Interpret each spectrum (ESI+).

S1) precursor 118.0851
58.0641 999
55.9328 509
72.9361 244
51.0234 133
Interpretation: Tentative composition C5H12NO2+. (p = 0.86). Elutes at 3 s.
Peak formulas, by exact mass: 51.0234 = C4H3+ loss of CH9NO2 | 58.0641 = C3H8N+ loss of C2H4O2

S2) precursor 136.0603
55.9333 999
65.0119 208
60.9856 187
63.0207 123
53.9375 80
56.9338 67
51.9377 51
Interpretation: Tentative composition C5H6N5+. Much of the strong signal is not assigned to this ion. Elutes at 25 s.

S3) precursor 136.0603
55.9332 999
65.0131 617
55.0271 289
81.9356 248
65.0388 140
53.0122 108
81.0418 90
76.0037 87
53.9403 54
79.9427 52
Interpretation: Tentative composition C5H6N5+. This scan alone may not settle the call. Much of the strong signal is not assigned to this ion. Elutes at 32 s.

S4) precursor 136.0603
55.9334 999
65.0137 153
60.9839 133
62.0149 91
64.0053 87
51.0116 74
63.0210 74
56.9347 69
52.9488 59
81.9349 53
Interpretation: Tentative composition C5H6N5+. Much of the strong signal is not assigned to this ion. Elutes at 33 s.

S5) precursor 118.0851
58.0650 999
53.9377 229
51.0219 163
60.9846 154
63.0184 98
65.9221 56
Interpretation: Ion formula C5H12NO2+; adduct and structure open. This scan alone may not settle the call. (p = 0.94). Elutes at 34 s.
Peak formulas, by exact mass: 51.0219 = C4H3+ loss of CH9NO2 | 58.0650 = C3H8N+ loss of C2H4O2

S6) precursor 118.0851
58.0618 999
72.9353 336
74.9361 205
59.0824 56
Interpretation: Tentative composition C5H12NO2+. Much of the strong signal is not assigned to this ion. Elutes at 39 s.

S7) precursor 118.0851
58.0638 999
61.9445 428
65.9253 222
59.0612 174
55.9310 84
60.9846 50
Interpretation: Ion formula C5H12NO2+; adduct and structure open. This scan alone may not settle the call. (p = 0.91). Elutes at 44 s.
Peak formulas, by exact mass: 58.0638 = C3H8N+ loss of C2H4O2

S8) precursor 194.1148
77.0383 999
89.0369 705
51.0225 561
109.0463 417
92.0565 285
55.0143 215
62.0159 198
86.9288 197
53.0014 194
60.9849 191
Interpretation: Ion formula C11H16NO2+; adduct and structure open. This scan alone may not settle the call. (p = 0.91). Elutes at 47 s.
Peak formulas, by exact mass: 51.0225 = C4H3+ loss of C7H13NO2 | 53.0014 = C3HO+ loss of C8H15NO | 77.0383 = C6H5+ loss of C5H11NO2 | 89.0369 = C7H5+ loss of C4H11NO2

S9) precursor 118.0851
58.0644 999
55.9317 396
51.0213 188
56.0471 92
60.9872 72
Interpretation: Tentative composition C5H12NO2+. (p = 0.86). Elutes at 56 s.
Peak formulas, by exact mass: 51.0213 = C4H3+ loss of CH9NO2 | 58.0644 = C3H8N+ loss of C2H4O2

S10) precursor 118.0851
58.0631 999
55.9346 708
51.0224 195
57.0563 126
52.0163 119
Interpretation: Ion formula C5H12NO2+; adduct and structure open. This scan alone may not settle the call. Much of the strong signal is not assigned to this ion. Elutes at 59 s.

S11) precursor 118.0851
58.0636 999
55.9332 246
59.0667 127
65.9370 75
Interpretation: Tentative composition C5H12NO2+. (p = 0.85). Elutes at 60 s.
Peak formulas, by exact mass: 58.0636 = C3H8N+ loss of C2H4O2

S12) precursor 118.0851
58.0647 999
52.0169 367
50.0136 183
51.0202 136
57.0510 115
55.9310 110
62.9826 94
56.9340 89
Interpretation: Tentative composition C5H12NO2+. (p = 0.79). Elutes at 61 s.
Peak formulas, by exact mass: 52.0169 = C3H2N+ loss of C2H10O2 | 58.0647 = C3H8N+ loss of C2H4O2

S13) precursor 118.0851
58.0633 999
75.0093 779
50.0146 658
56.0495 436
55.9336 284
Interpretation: Tentative composition C5H12NO2+. (p = 0.74). Elutes at 64 s.
Peak formulas, by exact mass: 56.0495 = C3H6N+ loss of C2H6O2 | 58.0633 = C3H8N+ loss of C2H4O2

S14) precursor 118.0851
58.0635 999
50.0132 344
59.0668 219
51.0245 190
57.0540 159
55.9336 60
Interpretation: Ion formula C5H12NO2+; adduct and structure open. This scan alone may not settle the call. (p = 0.94). Elutes at 68 s.
Peak formulas, by exact mass: 58.0635 = C3H8N+ loss of C2H4O2

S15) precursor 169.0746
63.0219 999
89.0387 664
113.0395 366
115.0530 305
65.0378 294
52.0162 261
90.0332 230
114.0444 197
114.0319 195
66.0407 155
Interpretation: [M+H]+ of C11H8N2; best candidate, uncertain: Norharman, c1ccc2c(c1)[nH]c1cnccc12. (p = 0.51). Elutes at 69 s.
Peak formulas, by exact mass: 63.0219 = C5H3+ loss of C6H6N2 | 65.0378 = C5H5+ loss of C6H4N2 | 89.0387 = C7H5+ loss of C4H4N2 | 90.0332 = C6H4N+ loss of C5H5N | 113.0395 = C9H5+ loss of C2H4N2 | 115.0530 = C9H7+ loss of C2H2N2
Possible structures for C11H8N2 [M+H]+ (probability): Norharman, c1ccc2c(c1)[nH]c1cnccc12 51% | C1=Cc2c[nH]c3cccc(c23)C=N1 4% | other 45%

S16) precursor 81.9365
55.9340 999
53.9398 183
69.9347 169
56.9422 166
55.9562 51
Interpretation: Likely inorganic or metal-containing ion. (p = 0.80). Elutes at 70 s.

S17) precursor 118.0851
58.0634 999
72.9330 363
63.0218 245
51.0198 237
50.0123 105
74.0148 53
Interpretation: Ion formula C5H12NO2+; adduct and structure open. This scan alone may not settle the call. (p = 0.94). Elutes at 71 s.
Peak formulas, by exact mass: 58.0634 = C3H8N+ loss of C2H4O2

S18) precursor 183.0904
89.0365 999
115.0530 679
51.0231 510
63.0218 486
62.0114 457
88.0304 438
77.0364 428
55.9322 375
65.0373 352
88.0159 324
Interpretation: Ion formula C12H11N2+; adduct and structure open. This scan alone may not settle the call. Much of the strong signal is not assigned to this ion. Elutes at 73 s.

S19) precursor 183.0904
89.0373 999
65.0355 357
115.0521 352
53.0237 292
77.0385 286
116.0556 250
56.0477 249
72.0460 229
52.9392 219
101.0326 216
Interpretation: Ion formula C12H11N2+; adduct and structure open. This scan alone may not settle the call. Much of the strong signal is not assigned to this ion. Elutes at 74 s.

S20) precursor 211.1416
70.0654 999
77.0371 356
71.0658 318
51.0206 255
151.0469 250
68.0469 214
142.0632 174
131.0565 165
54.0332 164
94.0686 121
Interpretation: C11H19N2O2+; most likely C11H18N2O2 as [M+H]+. No structure assigned. This scan alone may not settle the call. (p = 0.92). Elutes at 77 s.
Peak formulas, by exact mass: 54.0332 = C3H4N+ loss of C8H15NO2 | 70.0654 = C4H8N+ loss of C7H11NO2 | 77.0371 = C6H5+ loss of C5H14N2O2
Possible structures for C11H18N2O2 [M+H]+ (probability): Cyclo(proline-leucine), CC(C)CC1NC(=O)C2CCCN2C1=O 47% | other 53%

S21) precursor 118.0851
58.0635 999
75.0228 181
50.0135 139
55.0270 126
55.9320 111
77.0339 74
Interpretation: Tentative composition C5H12NO2+. (p = 0.81). Elutes at 78 s.
Peak formulas, by exact mass: 58.0635 = C3H8N+ loss of C2H4O2

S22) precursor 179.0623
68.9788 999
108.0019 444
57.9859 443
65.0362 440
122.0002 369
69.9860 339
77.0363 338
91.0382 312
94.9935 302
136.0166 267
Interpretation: C9H11N2S+; most likely C9H10N2S as [M+H]+. No structure assigned. This scan alone may not settle the call. (p = 0.76). Elutes at 80 s.
Peak formulas, by exact mass: 68.9788 = C3HS+ loss of C6H10N2 | 94.9935 = C5H3S+ loss of C4H8N2

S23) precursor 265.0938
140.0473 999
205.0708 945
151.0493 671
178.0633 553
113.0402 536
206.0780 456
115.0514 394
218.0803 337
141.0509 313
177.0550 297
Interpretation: Tentative composition C16H13N2O2+. This scan alone may not settle the call. Much of the strong signal is not assigned to this ion. Elutes at 80 s.

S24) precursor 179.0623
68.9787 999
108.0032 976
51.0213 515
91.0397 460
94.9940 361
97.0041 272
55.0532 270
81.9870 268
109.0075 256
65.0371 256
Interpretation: C9H11N2S+; most likely C9H10N2S as [M+H]+. No structure assigned. (p = 0.83). Elutes at 81 s.
Peak formulas, by exact mass: 51.0213 = C4H3+ loss of C5H8N2S | 55.0532 = C4H7+ loss of C5H4N2S | 65.0371 = C5H5+ loss of C4H6N2S | 68.9787 = C3HS+ loss of C6H10N2 | 94.9940 = C5H3S+ loss of C4H8N2
Possible structures (probability): N,N-dimethyl-1,3-benzothiazol-2-amine, CN(C)c1nc2ccccc2s1 as [M+H]+ 9% | 3-propan-2-yl-1,2,3-benzothiadiazol-3-ium, CC(C)[n+]1nsc2ccccc21 as [M]+ 6% | 1-Benzothiazol-2-yl-ethylamine, CC(N)c1nc2ccccc2s1 as [M+H]+ 3% | other 82%

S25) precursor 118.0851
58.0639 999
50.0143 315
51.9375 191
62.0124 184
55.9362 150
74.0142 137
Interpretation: Ion formula C5H12NO2+; adduct and structure open. This scan alone may not settle the call. (p = 0.96). Elutes at 86 s.
Peak formulas, by exact mass: 58.0639 = C3H8N+ loss of C2H4O2

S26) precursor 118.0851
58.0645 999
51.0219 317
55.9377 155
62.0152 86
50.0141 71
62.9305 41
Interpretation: Tentative composition C5H12NO2+. (p = 0.86). Elutes at 87 s.
Peak formulas, by exact mass: 51.0219 = C4H3+ loss of CH9NO2 | 58.0645 = C3H8N+ loss of C2H4O2

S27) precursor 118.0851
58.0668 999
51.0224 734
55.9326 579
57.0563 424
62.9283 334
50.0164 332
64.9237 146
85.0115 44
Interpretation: Ion formula C5H12NO2+; adduct and structure open. This scan alone may not settle the call. Much of the strong signal is not assigned to this ion. Elutes at 91 s.

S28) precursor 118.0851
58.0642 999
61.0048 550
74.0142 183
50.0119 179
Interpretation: Tentative composition C5H12NO2+. (p = 0.87). Elutes at 92 s.
Peak formulas, by exact mass: 58.0642 = C3H8N+ loss of C2H4O2

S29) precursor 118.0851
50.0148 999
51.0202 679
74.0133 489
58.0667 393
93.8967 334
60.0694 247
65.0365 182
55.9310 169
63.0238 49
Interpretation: Ion formula C5H12NO2+; adduct and structure open. This scan alone may not settle the call. Much of the strong signal is not assigned to this ion. Elutes at 99 s.

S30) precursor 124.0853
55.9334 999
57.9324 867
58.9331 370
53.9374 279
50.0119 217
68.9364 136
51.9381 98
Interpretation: Likely inorganic or metal-containing ion. This scan alone may not settle the call. (p = 0.76). Elutes at 102 s.

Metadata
Organism or sample type: Antarctic bacteria
Acquired on: Agilent QTOF
Study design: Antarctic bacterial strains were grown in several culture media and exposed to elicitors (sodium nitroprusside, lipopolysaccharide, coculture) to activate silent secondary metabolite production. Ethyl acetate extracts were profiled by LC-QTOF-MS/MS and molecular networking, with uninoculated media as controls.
Run details: treatment: lipopolysaccharide (LPS); medium: ISP4
Project: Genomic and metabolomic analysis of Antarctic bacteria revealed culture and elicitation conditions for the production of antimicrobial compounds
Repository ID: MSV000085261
